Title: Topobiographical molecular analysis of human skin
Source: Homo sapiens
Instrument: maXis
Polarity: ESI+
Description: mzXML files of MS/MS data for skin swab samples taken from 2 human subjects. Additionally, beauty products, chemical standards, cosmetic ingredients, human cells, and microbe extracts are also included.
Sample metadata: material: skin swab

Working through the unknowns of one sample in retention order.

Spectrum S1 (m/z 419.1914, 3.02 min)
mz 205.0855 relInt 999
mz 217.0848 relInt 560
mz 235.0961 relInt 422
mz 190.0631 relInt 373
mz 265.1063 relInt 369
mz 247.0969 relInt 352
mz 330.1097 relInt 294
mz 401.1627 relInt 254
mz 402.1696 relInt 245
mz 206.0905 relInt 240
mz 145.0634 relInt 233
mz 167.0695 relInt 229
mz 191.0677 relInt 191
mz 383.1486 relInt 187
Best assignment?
Likely metal adduct ion.

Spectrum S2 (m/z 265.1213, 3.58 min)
mz 205.0857 relInt 999 annotation C12H13O3+ loss of CH4N2O
mz 173.0600 relInt 589 annotation C11H9O2+ loss of C2H8N2O2
mz 190.0628 relInt 345
mz 217.0851 relInt 297
mz 145.0648 relInt 260 annotation C10H9O+ loss of C3H8N2O3
mz 115.0550 relInt 234 annotation C9H7+ loss of C4H10N2O4
mz 203.0722 relInt 176
mz 235.0957 relInt 162
mz 206.0893 relInt 130
mz 117.0691 relInt 116 annotation C9H9+ loss of C4H8N2O4
mz 187.0712 relInt 87 annotation C7H11N2O4+ loss of C6H6
mz 155.0598 relInt 84 annotation C10H7N2+ loss of C3H10O4
mz 116.0600 relInt 80
mz 147.0436 relInt 75 annotation C9H7O2+ loss of C4H10N2O2
Identity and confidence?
Ion C13H17N2O4+, likely [M+H]+ of C13H16N2O4; structure open.

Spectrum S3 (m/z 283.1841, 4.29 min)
mz 107.0493 relInt 999 annotation C7H7O+ loss of C11H16N2
mz 189.1271 relInt 234 annotation C13H17O+ loss of C5H6N2
mz 133.0632 relInt 121 annotation C9H9O+ loss of C9H14N2
mz 108.0524 relInt 115
mz 265.1474 relInt 77
mz 147.0819 relInt 71
mz 190.1312 relInt 68
mz 121.0635 relInt 38
mz 111.0835 relInt 35
mz 171.1307 relInt 34
mz 151.1181 relInt 32
mz 264.0928 relInt 32
mz 107.0287 relInt 30
mz 229.2173 relInt 30
Identity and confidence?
Ion formula probably C18H23N2O+.

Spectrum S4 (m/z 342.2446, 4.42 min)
mz 163.0756 relInt 999 annotation C10H11O2+ loss of C12H21N
mz 105.0339 relInt 376 annotation C7H5O+
mz 164.0799 relInt 247
mz 307.1946 relInt 126
mz 249.1818 relInt 120 annotation C16H25O2+ loss of C6H7N
mz 106.0334 relInt 112
mz 243.1017 relInt 94
mz 340.2409 relInt 79
mz 153.1266 relInt 76 annotation C10H17O+ loss of C12H15NO
mz 200.1184 relInt 76
mz 139.1119 relInt 73 annotation C9H15O+
mz 277.0560 relInt 73
mz 123.0841 relInt 71
mz 268.1993 relInt 71
Identity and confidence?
Ion formula probably C22H32NO2+.

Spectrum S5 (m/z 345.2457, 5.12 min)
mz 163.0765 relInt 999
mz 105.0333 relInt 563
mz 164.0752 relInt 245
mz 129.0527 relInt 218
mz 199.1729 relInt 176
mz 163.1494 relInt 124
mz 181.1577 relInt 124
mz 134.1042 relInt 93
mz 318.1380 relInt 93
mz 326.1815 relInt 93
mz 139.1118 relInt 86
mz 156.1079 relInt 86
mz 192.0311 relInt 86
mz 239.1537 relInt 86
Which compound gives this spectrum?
Ion formula probably C22H33O3+.

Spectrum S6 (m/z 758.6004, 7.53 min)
mz 283.2630 relInt 999 annotation C18H35O2+
mz 284.2663 relInt 259
mz 741.5364 relInt 193
mz 742.5400 relInt 146
mz 285.2632 relInt 117
mz 756.0214 relInt 108
mz 133.0863 relInt 106
mz 756.5317 relInt 93
mz 743.5483 relInt 91
mz 365.1324 relInt 78
mz 749.4908 relInt 74
mz 755.5334 relInt 70
mz 366.1557 relInt 62
mz 177.1174 relInt 51
What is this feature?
A weak lead: PE 38:0, C43H86NO8P, [M+H-H2O]+. A better scan would help confirm this.

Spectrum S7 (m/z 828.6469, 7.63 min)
mz 309.2779 relInt 999 annotation C20H37O2+
mz 310.2824 relInt 323
mz 811.5751 relInt 193
mz 812.5807 relInt 115
mz 173.1535 relInt 90 annotation C10H21O2+
mz 311.2878 relInt 58
mz 133.0809 relInt 46
mz 95.0837 relInt 36
mz 175.1282 relInt 35
mz 309.1937 relInt 35
mz 99.0442 relInt 35
mz 265.1705 relInt 33
mz 353.2220 relInt 32
mz 177.1122 relInt 30
Identity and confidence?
Ion formula probably C47H91NO8P+.

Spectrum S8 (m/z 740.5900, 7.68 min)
mz 309.2783 relInt 999 annotation C20H37O2+
mz 723.5299 relInt 302
mz 310.2823 relInt 278
mz 737.3989 relInt 169
mz 724.5270 relInt 106
mz 265.1649 relInt 61
mz 736.3934 relInt 59
mz 311.2847 relInt 52
mz 337.1030 relInt 52
mz 173.1519 relInt 49 annotation C10H21O2+
mz 123.1170 relInt 46 annotation C9H15+
mz 133.0875 relInt 45
mz 725.5357 relInt 44
mz 193.1319 relInt 41
Best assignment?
Ion formula probably C43H83NO6P+. This ion alone may not settle the call.

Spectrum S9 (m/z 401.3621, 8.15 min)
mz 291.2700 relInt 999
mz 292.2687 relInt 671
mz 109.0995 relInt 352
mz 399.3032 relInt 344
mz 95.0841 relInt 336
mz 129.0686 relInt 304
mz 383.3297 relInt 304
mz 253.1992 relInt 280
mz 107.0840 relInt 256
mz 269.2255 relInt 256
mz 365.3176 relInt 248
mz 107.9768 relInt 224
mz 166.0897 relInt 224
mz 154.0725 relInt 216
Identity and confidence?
Ion formula probably C24H49O4+. This ion alone may not settle the call.

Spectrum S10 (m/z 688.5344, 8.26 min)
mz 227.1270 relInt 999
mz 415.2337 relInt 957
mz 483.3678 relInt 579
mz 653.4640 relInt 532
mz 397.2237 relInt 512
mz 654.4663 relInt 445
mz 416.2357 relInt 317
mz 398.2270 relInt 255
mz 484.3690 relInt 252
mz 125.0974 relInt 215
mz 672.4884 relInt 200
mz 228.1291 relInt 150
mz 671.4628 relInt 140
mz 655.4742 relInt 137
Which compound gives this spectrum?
Ion formula probably C38H74NO9+. Some main peaks are unassigned, so the spectrum may be mixed.

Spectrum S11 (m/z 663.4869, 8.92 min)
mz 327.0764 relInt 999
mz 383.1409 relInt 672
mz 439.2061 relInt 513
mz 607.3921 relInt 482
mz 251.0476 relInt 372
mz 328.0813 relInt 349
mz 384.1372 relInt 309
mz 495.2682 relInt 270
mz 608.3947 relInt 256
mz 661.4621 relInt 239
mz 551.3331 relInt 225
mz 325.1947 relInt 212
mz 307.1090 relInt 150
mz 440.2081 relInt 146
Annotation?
Ion formula probably C36H68N2NaO7+. The call may need more than this one scan.

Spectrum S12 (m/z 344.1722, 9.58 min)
mz 163.0751 relInt 999 annotation C10H11O2+ loss of C6H15NO5
mz 105.0335 relInt 301 annotation C7H5O+
mz 164.0784 relInt 108
mz 106.0370 relInt 43
mz 192.9440 relInt 36
mz 291.2242 relInt 36
mz 103.9958 relInt 35
mz 212.1689 relInt 33
mz 256.1467 relInt 33
mz 328.2204 relInt 33
mz 213.1808 relInt 31
mz 267.0019 relInt 31
mz 309.2029 relInt 28
Which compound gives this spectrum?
Ion formula probably C16H26NO7+.
